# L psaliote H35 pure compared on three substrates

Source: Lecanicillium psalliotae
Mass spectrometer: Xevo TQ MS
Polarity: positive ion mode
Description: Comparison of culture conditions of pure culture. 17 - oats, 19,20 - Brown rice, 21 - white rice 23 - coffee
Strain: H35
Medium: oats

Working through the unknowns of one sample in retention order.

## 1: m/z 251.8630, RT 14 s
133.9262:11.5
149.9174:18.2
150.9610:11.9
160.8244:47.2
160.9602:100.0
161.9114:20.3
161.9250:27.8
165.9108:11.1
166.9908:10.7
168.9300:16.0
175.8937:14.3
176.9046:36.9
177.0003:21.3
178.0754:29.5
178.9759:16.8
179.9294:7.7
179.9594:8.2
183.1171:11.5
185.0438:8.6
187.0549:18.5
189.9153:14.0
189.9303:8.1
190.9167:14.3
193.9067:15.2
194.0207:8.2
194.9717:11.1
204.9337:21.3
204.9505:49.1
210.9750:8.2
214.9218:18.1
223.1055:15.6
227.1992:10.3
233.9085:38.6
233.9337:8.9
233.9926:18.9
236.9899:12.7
Reads as inorganic or metal-containing ion.

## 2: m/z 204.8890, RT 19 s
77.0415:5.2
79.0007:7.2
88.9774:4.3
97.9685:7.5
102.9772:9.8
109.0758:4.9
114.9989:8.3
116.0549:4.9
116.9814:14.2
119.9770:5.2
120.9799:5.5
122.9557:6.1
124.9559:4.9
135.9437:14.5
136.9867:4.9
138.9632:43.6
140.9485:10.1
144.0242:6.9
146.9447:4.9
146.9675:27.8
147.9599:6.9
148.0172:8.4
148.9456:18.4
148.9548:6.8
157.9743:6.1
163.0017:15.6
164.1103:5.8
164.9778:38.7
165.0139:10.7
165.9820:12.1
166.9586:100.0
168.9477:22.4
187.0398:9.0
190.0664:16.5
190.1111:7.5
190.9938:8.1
Reads as inorganic or metal-containing ion.

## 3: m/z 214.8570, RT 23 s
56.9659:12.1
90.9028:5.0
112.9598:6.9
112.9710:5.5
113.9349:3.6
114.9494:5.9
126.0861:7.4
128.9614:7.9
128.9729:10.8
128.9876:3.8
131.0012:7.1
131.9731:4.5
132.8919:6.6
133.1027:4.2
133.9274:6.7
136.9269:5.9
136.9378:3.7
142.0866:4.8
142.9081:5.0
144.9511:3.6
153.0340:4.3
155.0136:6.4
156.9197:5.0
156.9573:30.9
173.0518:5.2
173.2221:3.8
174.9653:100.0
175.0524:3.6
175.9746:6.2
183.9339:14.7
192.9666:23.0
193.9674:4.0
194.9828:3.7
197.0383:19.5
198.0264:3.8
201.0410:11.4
Ion formula probably C4HBrKOS+. Some main peaks are unassigned, so the spectrum may be mixed.
